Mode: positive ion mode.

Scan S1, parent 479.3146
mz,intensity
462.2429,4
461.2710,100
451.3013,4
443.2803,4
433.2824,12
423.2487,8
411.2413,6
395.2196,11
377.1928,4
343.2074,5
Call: Best ion formula, uncertain: C31H43O4+. Another ion of the same compound would help confirm this. Some main peaks are unassigned, so the spectrum may be mixed. Elutes at 333 s.

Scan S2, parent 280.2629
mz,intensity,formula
280.2626,100,C18H34NO+ (precursor)
263.2364,88,C18H31O+
245.2259,68,C18H29+
179.1791,10,C13H23+
165.1634,10,C12H21+
149.1321,11,C11H17+
135.1165,10,C10H15+
123.1165,13,C9H15+
109.1008,18,C8H13+
95.0850,17,C7H11+
Call: A weak lead: FA 18:2 amide, C18H33NO, [M+H]+. Estimated probability 0.59. Elutes at 333 s.

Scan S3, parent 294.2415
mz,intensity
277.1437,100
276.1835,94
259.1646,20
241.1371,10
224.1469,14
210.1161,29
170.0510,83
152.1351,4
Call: Best ion formula, uncertain: C18H32NO2+. A better scan would help confirm this. Some main peaks are unassigned, so the spectrum may be mixed. Elutes at 334 s.

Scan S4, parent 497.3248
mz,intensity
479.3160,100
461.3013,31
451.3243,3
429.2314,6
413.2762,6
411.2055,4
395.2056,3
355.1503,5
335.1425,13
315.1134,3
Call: Best ion formula, uncertain: C31H45O5+. Elutes at 335 s.

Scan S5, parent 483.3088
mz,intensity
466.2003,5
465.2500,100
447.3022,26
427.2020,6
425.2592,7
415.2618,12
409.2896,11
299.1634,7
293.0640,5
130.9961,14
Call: Composition C30H43O5+; not identified further. A better scan would help confirm this. Some main peaks are unassigned, so the spectrum may be mixed. Elutes at 335 s.

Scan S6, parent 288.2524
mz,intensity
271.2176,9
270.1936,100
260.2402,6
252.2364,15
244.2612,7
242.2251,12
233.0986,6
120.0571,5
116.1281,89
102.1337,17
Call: Best ion formula, uncertain: C16H34NO3+. A better scan would help confirm this. Some main peaks are unassigned, so the spectrum may be mixed. Elutes at 337 s.

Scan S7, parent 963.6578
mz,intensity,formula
624.4058,54,C30H54N7O7+
553.3699,84,
508.3481,53,
482.3327,71,
440.2856,91,
437.3112,50,
411.2954,74,
369.2486,79,
327.2018,52,
298.2117,100,C15H28N3O3+
Call: Best ion formula, uncertain: C48H87N10O10+. Another ion of the same compound would help confirm this. Estimated probability 0.67. Elutes at 339 s.

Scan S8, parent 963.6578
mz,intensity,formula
945.7070,47,
935.7346,25,
918.7112,20,
892.6387,25,
850.6106,100,
821.6270,15,
805.6669,8,
779.5927,25,C37H79N8O9+
737.5378,22,
666.5519,14,
Call: Best ion formula, uncertain: C48H87N10O10+. Another ion of the same compound would help confirm this. Estimated probability 0.74. Elutes at 339 s.

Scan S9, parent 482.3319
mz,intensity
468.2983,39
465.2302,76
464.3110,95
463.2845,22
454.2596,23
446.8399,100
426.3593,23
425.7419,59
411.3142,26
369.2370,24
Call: Composition C24H44N5O5+; not identified further. A better scan would help confirm this. Some main peaks are unassigned, so the spectrum may be mixed. Elutes at 339 s.

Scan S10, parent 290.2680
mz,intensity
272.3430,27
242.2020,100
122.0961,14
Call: Best ion formula, uncertain: C16H36NO3+. A better scan would help confirm this. Some main peaks are unassigned, so the spectrum may be mixed. Elutes at 341 s.

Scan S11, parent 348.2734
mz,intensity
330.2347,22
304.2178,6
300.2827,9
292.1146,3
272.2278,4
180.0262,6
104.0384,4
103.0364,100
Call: Best ion formula, uncertain: C18H38NO5+. A better scan would help confirm this. Some main peaks are unassigned, so the spectrum may be mixed. Elutes at 343 s.

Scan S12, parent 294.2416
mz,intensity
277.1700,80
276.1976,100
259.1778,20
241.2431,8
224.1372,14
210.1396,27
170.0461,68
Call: Composition C18H32NO2+; not identified further. A better scan would help confirm this. Some main peaks are unassigned, so the spectrum may be mixed. Elutes at 345 s.

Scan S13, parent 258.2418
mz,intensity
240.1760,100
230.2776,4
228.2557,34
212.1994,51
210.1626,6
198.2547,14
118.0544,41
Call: C15H32NO2+; most likely C15H31NO2 as [M+H]+. No structure assigned. Some main peaks are unassigned, so the spectrum may be mixed. Elutes at 347 s.

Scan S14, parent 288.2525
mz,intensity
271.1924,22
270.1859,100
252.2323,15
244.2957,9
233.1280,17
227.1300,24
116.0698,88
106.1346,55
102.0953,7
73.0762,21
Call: Best ion formula, uncertain: C16H34NO3+. Some main peaks are unassigned, so the spectrum may be mixed. Elutes at 347 s.

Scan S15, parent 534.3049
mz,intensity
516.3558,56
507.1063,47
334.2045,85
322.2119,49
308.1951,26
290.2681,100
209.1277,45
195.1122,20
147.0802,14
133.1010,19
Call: Best ion formula, uncertain: C29H44NO8+. The call may need more than this one scan. Elutes at 347 s.

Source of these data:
Source given for the study: soil microbial community
Instrument: LTQ Orbitrap Velos Pro
Run details: treatment: rewetting with water to 19% gravimetric water; time: 30 min after wet-up; method: LC-MS/MS positive mode, reversed-phase lipidomics; material: arid grassland soil
Dataset: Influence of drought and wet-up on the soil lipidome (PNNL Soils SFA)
Keywords: soil lipidomics, drought, wet-up
Accession: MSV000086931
